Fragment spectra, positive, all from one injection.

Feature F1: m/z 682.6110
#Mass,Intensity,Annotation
57.0707,8,C4H9+
67.0550,10,C5H7+
69.0706,17,C5H9+
71.0862,10,C5H11+
81.0705,34,C6H9+
83.0863,19,C6H11+
93.0705,10,C7H9+
95.0861,34,C7H11+
97.1018,14,C7H13+
105.0703,22,C8H9+
107.0859,17,C8H11+
109.1016,30,C8H13+
111.1171,11,C8H15+
119.0858,13,C9H11+
121.1015,14,C9H13+
123.1171,10,C9H15+
131.0856,9,C10H11+
133.1013,23,C10H13+
135.1170,21,C10H15+
145.1012,13,C11H13+
147.1169,32,C11H15+
149.1322,12,C11H17+
159.1169,40,C12H15+
161.1326,24,C12H17+
173.1323,13,C13H17+
175.1481,13,C13H19+
187.1484,9,C14H19+
201.1640,10,C15H21+
213.1637,12,C16H21+
215.1788,11,C16H23+
367.3359,100,C27H43+
368.3389,19,
369.3518,72,C27H45+
370.3556,14,
385.3463,46,C27H45O+
386.3475,10,
What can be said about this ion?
Ion C45H80NO3+, likely [M+NH4]+ of C45H76O3; structure open. Likely class: Steroids and steroid derivatives. This scan alone may not settle the call. RT = 12.3 min

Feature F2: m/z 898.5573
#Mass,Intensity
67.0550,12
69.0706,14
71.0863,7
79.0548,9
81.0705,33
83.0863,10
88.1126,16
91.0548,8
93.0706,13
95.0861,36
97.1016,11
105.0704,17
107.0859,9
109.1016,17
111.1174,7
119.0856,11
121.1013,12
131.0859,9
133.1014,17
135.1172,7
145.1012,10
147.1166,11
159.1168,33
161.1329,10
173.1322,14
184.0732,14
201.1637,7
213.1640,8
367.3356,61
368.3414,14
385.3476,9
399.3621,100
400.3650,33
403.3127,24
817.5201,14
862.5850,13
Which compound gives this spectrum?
Precursor loses HCl to 862.5850. By mass alone: 161.1329 C12H17+, 135.1172 C10H15+, 133.1014 C10H13+, 131.0859 C10H11+, 121.1013 C9H13+, 119.0856 C9H11+, 111.1174 C8H15+, 109.1016 C8H13+, 107.0859 C8H11+, 105.0704 C8H9+, 97.1016 C7H13+, 95.0861 C7H11+, 93.0706 C7H9+, 91.0548 C7H7+, 88.1126 C5H14N+, 83.0863 C6H11+, 81.0705 C6H9+, 79.0548 C6H7+, 71.0863 C5H11+, 69.0706 C5H9+, 67.0550 C5H7+. No confident formula. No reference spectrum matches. RT = 12.3 min

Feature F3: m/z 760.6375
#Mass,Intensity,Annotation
57.0708,3,
59.0612,78,
67.0550,4,
69.0709,3,
81.0709,10,C6H9+
83.0864,4,C6H11+
93.0705,3,
95.0860,18,C7H11+
97.1021,3,
107.0862,3,
109.1018,12,C8H13+
119.0864,4,
121.1020,7,C9H13+
123.1175,4,C9H15+
133.1019,3,
135.1175,12,C10H15+
147.1167,20,C11H15+
149.1337,4,
161.1328,17,C12H17+
175.1493,7,C13H19+
184.0742,11,
215.1801,4,
243.2112,3,
247.2424,2,
322.3186,2,
357.2396,3,
367.3388,3,
369.3521,100,C27H45+
370.3554,35,
392.1706,2,
393.2969,3,
692.6351,9,
724.6644,13,
725.5663,3,
725.6764,4,
760.6313,3,
Annotation?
Ion formula probably C47H86NO6+. RT = 12.4 min

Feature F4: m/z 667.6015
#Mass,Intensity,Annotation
57.0707,5,C4H9+
67.0550,8,C5H7+
69.0706,11,C5H9+
71.0863,8,C5H11+
79.0548,5,C6H7+
81.0706,32,C6H9+
83.0862,13,C6H11+
85.1018,4,C6H13+
93.0704,9,C7H9+
95.0861,28,C7H11+
97.1017,10,C7H13+
105.0704,9,C8H9+
107.0860,10,C8H11+
109.1016,24,C8H13+
111.1174,5,C8H15+
119.0859,10,C9H11+
121.1015,11,C9H13+
123.1171,10,C9H15+
133.1015,10,C10H13+
135.1170,20,C10H15+
147.1169,30,C11H15+
149.1326,12,C11H17+
159.1172,5,C12H15+
161.1325,27,C12H17+
163.1482,5,C12H19+
175.1481,14,C13H19+
189.1637,6,C14H21+
201.1631,4,C15H21+
203.1797,5,C15H23+
215.1790,6,C16H23+
229.1950,4,C17H25+
233.2265,4,C17H29+
243.2109,7,C18H27+
257.2262,4,C19H29+
369.3517,100,C27H45+
370.3549,18,
Identity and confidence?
Probably CE 18:1;O, C45H78O3, as [M+H]+. RT = 12.4 min

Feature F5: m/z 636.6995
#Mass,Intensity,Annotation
57.0706,3,C4H9+
58.0659,39,C3H8N+
71.0862,2,C5H11+
85.1017,2,C6H13+
88.1126,7,C5H14N+
296.3317,1,
324.3622,18,C22H46N+
325.3661,2,
328.3568,1,
352.3934,17,C24H50N+
353.3971,3,
380.4255,1,
618.6912,8,C43H88N+
619.6957,2,
636.7015,100,C43H90NO+ (precursor)
Identity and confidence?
Ion formula probably C43H90NO+. This scan alone may not settle the call. RT = 12.3 min

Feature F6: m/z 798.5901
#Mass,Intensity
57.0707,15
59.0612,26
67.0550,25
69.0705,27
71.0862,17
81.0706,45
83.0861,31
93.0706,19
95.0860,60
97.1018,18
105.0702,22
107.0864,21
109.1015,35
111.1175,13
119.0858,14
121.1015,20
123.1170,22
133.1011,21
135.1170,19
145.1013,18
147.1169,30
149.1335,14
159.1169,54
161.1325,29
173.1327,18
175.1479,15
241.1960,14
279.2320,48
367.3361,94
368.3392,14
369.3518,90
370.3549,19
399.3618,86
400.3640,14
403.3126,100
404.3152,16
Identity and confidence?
By mass alone: 149.1335 C11H17+, 145.1013 C11H13+, 135.1170 C10H15+, 123.1170 C9H15+, 121.1015 C9H13+, 119.0858 C9H11+, 111.1175 C8H15+, 109.1015 C8H13+, 107.0864 C8H11+, 105.0702 C8H9+, 97.1018 C7H13+, 95.0860 C7H11+, 93.0706 C7H9+, 83.0861 C6H11+, 81.0706 C6H9+, 71.0862 C5H11+, 69.0705 C5H9+, 67.0550 C5H7+, 59.0612 C2H7N2+, 57.0707 C4H9+. No confident formula. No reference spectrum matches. RT = 12.3 min

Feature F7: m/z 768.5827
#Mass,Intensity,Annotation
57.0707,9,C4H9+
67.0550,11,C5H7+
69.0707,22,C5H9+
71.0863,15,C5H11+
81.0705,36,C6H9+
83.0862,16,C6H11+
85.1019,9,C6H13+
88.1127,10,
95.0861,27,C7H11+
97.0654,10,C6H9O+
97.1017,15,C7H13+
102.1283,11,
105.0703,12,C8H9+
107.0860,11,C8H11+
109.0652,9,C7H9O+
109.1017,16,C8H13+
111.1172,15,C8H15+
119.0858,9,C9H11+
121.1015,8,C9H13+
123.1173,9,C9H15+
125.1327,10,C9H17+
133.1013,17,C10H13+
145.1014,15,C11H13+
147.1169,13,C11H15+
159.1169,22,C12H15+
161.1325,9,C12H17+
173.1326,7,C13H17+
187.1482,7,C14H19+
201.1637,11,C15H21+
241.1948,18,C18H25+
263.2367,10,C18H31O+
367.3360,100,C27H43+
368.3394,17,
385.3465,50,C27H45O+
386.3503,8,
403.3125,17,
Annotation?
Ion formula probably C40H82NO12+. This spectrum alone may not be enough to confirm it. RT = 12.4 min.
Ranked candidates for C40H78O12 [M+NH4]+: CCCCCCCCCCCC(=O)OCCOCCOCCOCCOCCOCCOCCOCCOCCOC(=O)CCCCCCCCC (0.23) | not listed (0.77)

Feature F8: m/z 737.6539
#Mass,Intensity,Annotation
59.0612,100,C2H7N2+
67.0550,3,
69.0707,3,
74.0972,12,C4H12N+
81.0706,6,C6H9+
83.0864,2,
93.0706,2,
95.0861,7,C7H11+
105.0704,4,
107.0862,3,
109.1016,5,C8H13+
121.1018,3,
133.1019,3,
135.1176,3,
147.1169,6,C11H15+
159.1167,6,C12H15+
161.1325,5,C12H17+
173.1331,2,
333.2394,11,
334.2453,2,
367.3358,5,
368.3417,3,
369.3519,7,C27H45+
370.3548,10,
371.3573,6,
399.3618,26,
400.3666,12,
701.5831,34,
702.5876,14,
Which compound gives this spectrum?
Ion formula probably C48H85N2O3+. Another ion of the same compound would help confirm this. RT = 12.4 min

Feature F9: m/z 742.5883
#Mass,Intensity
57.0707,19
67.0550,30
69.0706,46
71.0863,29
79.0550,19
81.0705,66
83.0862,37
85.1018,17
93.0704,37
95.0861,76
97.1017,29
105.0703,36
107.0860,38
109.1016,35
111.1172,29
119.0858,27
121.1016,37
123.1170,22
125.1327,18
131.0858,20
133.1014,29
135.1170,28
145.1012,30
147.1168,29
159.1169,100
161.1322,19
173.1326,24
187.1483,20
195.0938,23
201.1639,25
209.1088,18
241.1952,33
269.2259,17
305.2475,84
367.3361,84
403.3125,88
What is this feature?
By mass alone: 135.1170 C10H15+, 133.1014 C10H13+, 131.0858 C10H11+, 125.1327 C9H17+, 123.1170 C9H15+, 121.1016 C9H13+, 119.0858 C9H11+, 111.1172 C8H15+, 109.1016 C8H13+, 107.0860 C8H11+, 105.0703 C8H9+, 97.1017 C7H13+, 95.0861 C7H11+, 93.0704 C7H9+, 85.1018 C6H13+, 83.0862 C6H11+, 81.0705 C6H9+, 79.0550 C6H7+, 71.0863 C5H11+, 69.0706 C5H9+, 67.0550 C5H7+, 57.0707 C4H9+. Formula candidates: C46H81NO4P+ (score 0.12, explains 100%). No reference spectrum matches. RT = 12.4 min

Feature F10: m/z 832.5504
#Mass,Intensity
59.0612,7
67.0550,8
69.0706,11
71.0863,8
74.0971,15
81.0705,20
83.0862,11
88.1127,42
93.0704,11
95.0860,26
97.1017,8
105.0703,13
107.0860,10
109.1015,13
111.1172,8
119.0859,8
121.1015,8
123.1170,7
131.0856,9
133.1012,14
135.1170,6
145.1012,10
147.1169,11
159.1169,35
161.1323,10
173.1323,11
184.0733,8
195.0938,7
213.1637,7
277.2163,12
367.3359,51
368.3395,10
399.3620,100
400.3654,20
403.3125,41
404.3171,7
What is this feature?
By mass alone: 135.1170 C10H15+, 131.0856 C10H11+, 123.1170 C9H15+, 121.1015 C9H13+, 119.0859 C9H11+, 111.1172 C8H15+, 109.1015 C8H13+, 107.0860 C8H11+, 105.0703 C8H9+, 97.1017 C7H13+, 95.0860 C7H11+, 93.0704 C7H9+, 88.1127 C5H14N+, 83.0862 C6H11+, 81.0705 C6H9+, 74.0971 C4H12N+, 71.0863 C5H11+, 69.0706 C5H9+, 67.0550 C5H7+, 59.0612 C2H7N2+. No confident formula. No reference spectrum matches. RT = 12.3 min

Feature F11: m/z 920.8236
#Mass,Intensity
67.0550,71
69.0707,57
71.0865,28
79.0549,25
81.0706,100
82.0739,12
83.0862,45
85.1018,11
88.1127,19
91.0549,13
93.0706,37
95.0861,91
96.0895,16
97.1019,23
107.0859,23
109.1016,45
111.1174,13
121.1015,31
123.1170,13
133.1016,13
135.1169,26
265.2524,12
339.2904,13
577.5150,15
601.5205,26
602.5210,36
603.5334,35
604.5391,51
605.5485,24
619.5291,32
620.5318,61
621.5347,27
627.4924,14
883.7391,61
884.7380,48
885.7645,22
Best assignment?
By mass alone: 133.1016 C10H13+, 123.1170 C9H15+, 121.1015 C9H13+, 111.1174 C8H15+, 109.1016 C8H13+, 107.0859 C8H11+, 97.1019 C7H13+, 95.0861 C7H11+, 93.0706 C7H9+, 91.0549 C7H7+, 88.1127 C5H14N+, 85.1018 C6H13+, 83.0862 C6H11+, 81.0706 C6H9+, 79.0549 C6H7+, 71.0865 C5H11+, 69.0707 C5H9+, 67.0550 C5H7+. No confident formula. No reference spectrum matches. RT = 12.4 min

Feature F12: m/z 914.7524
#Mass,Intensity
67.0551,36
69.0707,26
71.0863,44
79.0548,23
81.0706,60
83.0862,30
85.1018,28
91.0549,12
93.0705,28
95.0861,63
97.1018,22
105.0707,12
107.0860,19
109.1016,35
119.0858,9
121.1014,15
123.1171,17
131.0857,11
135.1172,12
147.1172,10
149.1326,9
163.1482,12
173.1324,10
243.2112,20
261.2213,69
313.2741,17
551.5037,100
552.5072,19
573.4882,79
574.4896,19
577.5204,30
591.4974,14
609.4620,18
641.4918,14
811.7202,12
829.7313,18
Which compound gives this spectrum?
By mass alone: 147.1172 C11H15+, 135.1172 C10H15+, 131.0857 C10H11+, 123.1171 C9H15+, 121.1014 C9H13+, 119.0858 C9H11+, 109.1016 C8H13+, 107.0860 C8H11+, 105.0707 C8H9+, 97.1018 C7H13+, 95.0861 C7H11+, 93.0705 C7H9+, 91.0549 C7H7+, 85.1018 C6H13+, 83.0862 C6H11+, 81.0706 C6H9+, 79.0548 C6H7+, 71.0863 C5H11+, 69.0707 C5H9+, 67.0551 C5H7+. No confident formula. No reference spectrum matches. RT = 12.4 min

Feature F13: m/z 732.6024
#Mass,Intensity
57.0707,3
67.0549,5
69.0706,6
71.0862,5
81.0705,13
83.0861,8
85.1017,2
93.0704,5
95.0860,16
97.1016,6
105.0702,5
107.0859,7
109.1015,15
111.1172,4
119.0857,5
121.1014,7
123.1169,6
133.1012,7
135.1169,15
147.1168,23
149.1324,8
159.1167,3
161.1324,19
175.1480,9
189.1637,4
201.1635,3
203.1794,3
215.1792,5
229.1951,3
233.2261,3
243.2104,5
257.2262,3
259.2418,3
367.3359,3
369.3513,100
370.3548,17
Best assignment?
By mass alone: 135.1169 C10H15+, 123.1169 C9H15+, 121.1014 C9H13+, 119.0857 C9H11+, 109.1015 C8H13+, 107.0859 C8H11+, 105.0702 C8H9+, 97.1016 C7H13+, 95.0860 C7H11+, 93.0704 C7H9+, 83.0861 C6H11+, 81.0705 C6H9+, 71.0862 C5H11+, 69.0706 C5H9+. Formula candidates: C41H82NO9+ (score 0.19, explains 94%). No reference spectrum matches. RT = 12.3 min

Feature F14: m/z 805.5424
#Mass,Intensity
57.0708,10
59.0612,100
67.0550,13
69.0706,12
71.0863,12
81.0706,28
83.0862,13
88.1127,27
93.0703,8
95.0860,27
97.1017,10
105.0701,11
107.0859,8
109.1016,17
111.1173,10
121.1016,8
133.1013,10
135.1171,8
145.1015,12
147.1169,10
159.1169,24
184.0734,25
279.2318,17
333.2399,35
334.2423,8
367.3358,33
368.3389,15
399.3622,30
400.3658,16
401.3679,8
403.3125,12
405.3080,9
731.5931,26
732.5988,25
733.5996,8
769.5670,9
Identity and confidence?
By mass alone: 145.1015 C11H13+, 135.1171 C10H15+, 133.1013 C10H13+, 121.1016 C9H13+, 111.1173 C8H15+, 109.1016 C8H13+, 107.0859 C8H11+, 105.0701 C8H9+, 97.1017 C7H13+, 95.0860 C7H11+, 93.0703 C7H9+, 88.1127 C5H14N+, 83.0862 C6H11+, 81.0706 C6H9+, 71.0863 C5H11+, 69.0706 C5H9+, 67.0550 C5H7+, 59.0612 C2H7N2+, 57.0708 C4H9+. No confident formula. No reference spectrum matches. RT = 12.3 min

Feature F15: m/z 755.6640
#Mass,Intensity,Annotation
59.0612,100,C2H7N2+
67.0550,3,
69.0706,4,
71.0863,3,
81.0705,8,C6H9+
83.0861,3,
88.1127,39,C5H14N+
89.1158,7,
93.0705,3,
95.0859,8,C7H11+
97.1016,3,
105.0702,3,
107.0859,2,
109.1015,7,C8H13+
111.1173,2,
119.0860,2,
121.1014,4,
123.1172,4,
133.1012,5,C10H13+
135.1169,6,C10H15+
147.1168,10,C11H15+
149.1325,4,C11H17+
159.1169,2,
161.1324,9,C12H17+
163.1483,2,
175.1481,4,C13H19+
189.1643,2,
215.1794,2,
367.3366,2,
369.3515,42,
370.3551,4,
What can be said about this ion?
Ion formula probably C48H87N2O4+. Another ion of the same compound would help confirm this. RT = 12.3 min

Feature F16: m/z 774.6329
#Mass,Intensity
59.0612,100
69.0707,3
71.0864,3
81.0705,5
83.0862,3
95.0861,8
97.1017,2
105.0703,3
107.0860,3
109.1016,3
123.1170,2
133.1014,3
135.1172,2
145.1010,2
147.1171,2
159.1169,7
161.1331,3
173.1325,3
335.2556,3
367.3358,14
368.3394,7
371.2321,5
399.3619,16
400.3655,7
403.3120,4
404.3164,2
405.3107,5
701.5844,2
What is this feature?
By mass alone: 95.0861 C7H11+, 81.0705 C6H9+, 59.0612 C2H7N2+. No confident formula. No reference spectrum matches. RT = 12.4 min

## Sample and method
Organism: Homo sapiens
Preparation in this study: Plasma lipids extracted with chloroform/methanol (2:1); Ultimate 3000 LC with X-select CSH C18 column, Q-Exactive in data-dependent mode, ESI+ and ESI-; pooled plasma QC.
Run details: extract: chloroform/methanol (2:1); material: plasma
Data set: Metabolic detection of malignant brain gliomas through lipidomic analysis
